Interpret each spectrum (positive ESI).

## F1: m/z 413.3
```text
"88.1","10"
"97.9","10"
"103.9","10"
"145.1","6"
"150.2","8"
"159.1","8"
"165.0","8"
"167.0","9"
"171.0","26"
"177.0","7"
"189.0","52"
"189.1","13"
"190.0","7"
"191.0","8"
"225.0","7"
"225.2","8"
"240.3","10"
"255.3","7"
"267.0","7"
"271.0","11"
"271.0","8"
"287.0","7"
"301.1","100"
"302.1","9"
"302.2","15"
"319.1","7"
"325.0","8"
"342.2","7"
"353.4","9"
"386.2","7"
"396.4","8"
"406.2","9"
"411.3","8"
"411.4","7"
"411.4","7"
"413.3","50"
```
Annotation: Tentatively Diisooctyl phthalate, CC(C)CCCCCOC(=O)c1ccccc1C(=O)OCCCCCC(C)C or a related isomer (C24H38O4, [M+Na]+). Likely class: Benzene and substituted derivatives. Estimated probability 0.55. Retention time: 9.0 min.
Candidates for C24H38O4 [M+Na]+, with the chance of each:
  Dioctyl Phthalate, CCCCCCCCOC(=O)c1ccccc1C(=O)OCCCCCCCC (30%)
  Diisooctyl phthalate, CC(C)CCCCCOC(=O)c1ccccc1C(=O)OCCCCCC(C)C (14%)
  CCCCCCC(C)OC(=O)c1ccccc1C(=O)OC(C)CCCCCC (5%)
  other (51%)

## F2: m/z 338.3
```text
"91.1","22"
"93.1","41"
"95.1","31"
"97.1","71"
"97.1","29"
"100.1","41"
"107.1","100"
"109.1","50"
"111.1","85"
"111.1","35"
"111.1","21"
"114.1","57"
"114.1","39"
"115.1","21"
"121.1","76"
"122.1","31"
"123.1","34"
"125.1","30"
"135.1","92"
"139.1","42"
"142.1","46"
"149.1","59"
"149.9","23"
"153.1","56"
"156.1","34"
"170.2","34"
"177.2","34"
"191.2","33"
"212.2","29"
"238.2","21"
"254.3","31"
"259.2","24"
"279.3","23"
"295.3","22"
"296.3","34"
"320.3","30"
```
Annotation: Ion C22H44NO+, likely [M+H]+ of C22H43NO; structure open. Likely class: Fatty Acyls. Estimated probability 0.91. Retention time: 8.9 min.

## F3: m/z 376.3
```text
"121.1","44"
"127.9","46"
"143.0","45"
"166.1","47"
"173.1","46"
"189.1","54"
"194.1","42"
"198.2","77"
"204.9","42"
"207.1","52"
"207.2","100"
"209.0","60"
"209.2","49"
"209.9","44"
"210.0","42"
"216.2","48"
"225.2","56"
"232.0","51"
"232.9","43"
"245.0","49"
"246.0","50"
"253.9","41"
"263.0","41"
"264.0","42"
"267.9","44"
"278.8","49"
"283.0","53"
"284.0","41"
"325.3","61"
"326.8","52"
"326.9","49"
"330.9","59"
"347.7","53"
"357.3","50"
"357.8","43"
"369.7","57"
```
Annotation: Tentative composition C22H43KNO+. Another ion of the same compound would help confirm this. Retention time: 9.4 min.

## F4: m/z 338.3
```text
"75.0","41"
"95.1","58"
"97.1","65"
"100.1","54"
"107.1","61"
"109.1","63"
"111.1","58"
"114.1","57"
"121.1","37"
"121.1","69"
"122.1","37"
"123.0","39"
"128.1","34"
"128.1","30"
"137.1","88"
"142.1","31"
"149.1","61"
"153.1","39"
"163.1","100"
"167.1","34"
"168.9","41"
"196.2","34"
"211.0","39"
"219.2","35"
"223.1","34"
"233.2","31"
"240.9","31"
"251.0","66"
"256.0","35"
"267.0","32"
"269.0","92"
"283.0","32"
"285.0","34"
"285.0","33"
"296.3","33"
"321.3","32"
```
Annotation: Tentative composition C22H44NO+. This scan alone may not settle the call. Retention time: 8.4 min.

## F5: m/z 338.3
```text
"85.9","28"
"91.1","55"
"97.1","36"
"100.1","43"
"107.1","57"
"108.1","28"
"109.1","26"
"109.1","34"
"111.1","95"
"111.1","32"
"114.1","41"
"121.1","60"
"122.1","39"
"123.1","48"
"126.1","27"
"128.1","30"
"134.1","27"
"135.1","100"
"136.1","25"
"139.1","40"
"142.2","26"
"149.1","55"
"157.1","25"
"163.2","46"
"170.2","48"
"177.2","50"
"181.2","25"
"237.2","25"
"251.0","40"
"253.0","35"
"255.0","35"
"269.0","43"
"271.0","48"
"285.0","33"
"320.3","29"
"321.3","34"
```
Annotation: Tentative composition C22H44NO+. Retention time: 8.7 min.

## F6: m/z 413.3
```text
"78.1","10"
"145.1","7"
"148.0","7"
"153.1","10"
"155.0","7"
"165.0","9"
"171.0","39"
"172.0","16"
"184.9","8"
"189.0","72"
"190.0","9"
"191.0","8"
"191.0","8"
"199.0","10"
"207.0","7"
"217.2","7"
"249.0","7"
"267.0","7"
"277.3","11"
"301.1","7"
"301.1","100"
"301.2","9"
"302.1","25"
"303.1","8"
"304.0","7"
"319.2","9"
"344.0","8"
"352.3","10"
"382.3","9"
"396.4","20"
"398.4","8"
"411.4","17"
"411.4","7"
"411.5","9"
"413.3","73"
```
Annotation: Tentative composition C24H38NaO4+. Likely class: Benzene and substituted derivatives. Estimated probability 0.87. Retention time: 9.0 min.
Candidates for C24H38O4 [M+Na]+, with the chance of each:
  Diisooctyl phthalate, CC(C)CCCCCOC(=O)c1ccccc1C(=O)OCCCCCC(C)C (34%)
  Dioctyl Phthalate, CCCCCCCCOC(=O)c1ccccc1C(=O)OCCCCCCCC (19%)
  CCCCCCC(C)OC(=O)c1ccccc1C(=O)OC(C)CCCCCC (7%)
  other (40%)

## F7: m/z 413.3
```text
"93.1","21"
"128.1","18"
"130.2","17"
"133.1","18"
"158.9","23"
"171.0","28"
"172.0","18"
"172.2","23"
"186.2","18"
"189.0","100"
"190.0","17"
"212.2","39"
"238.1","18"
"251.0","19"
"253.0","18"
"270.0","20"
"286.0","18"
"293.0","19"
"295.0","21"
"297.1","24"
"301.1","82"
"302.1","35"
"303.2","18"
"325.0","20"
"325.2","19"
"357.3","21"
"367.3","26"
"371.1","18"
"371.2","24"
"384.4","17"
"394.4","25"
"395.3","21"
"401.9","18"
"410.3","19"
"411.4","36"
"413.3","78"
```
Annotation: Tentatively Diisooctyl phthalate, CC(C)CCCCCOC(=O)c1ccccc1C(=O)OCCCCCC(C)C or a related isomer (C24H38O4, [M+Na]+). Retention time: 8.9 min.

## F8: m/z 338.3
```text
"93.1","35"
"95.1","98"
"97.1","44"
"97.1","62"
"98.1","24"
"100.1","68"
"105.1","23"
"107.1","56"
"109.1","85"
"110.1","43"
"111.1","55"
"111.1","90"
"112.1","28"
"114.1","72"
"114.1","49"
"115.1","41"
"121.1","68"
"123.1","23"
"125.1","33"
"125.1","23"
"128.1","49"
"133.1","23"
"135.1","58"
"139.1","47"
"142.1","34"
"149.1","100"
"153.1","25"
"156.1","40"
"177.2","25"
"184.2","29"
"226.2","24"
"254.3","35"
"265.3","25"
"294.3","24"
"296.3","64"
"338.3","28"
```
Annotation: A weak lead: FA 22:1 amide, C22H43NO, [M+H]+. Estimated probability 0.55. Retention time: 9.0 min.

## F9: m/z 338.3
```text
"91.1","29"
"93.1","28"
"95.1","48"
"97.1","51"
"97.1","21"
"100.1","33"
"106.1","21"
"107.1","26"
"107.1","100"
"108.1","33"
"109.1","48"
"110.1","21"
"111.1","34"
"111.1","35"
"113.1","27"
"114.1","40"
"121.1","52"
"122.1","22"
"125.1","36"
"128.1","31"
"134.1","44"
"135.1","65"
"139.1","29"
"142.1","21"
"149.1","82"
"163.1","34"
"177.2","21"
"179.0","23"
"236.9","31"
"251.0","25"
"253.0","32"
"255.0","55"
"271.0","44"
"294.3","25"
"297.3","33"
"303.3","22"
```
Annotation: Tentative composition C22H44NO+. This scan alone may not settle the call. Retention time: 8.6 min.

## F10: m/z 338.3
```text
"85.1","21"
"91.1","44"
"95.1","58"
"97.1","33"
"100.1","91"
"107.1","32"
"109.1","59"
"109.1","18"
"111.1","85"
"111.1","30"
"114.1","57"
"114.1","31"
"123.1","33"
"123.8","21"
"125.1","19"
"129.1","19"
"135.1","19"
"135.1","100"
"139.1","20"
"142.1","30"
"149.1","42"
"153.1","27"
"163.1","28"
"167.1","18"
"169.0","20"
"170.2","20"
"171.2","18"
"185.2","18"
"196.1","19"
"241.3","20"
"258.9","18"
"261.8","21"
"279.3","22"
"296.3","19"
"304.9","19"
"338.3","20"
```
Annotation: Tentative composition C22H44NO+. Estimated probability 0.87. Retention time: 9.4 min.

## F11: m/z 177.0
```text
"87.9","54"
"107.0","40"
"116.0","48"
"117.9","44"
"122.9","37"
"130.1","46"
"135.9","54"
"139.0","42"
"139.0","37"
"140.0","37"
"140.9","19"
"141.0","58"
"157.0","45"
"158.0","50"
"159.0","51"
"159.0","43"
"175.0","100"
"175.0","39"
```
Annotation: Tentative composition CH7O6P2+. Retention time: 10.0 min.

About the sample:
Acquired on: maXis
Run type: blank
Title: ICBG Stuffs Upload
Tags: proteomics
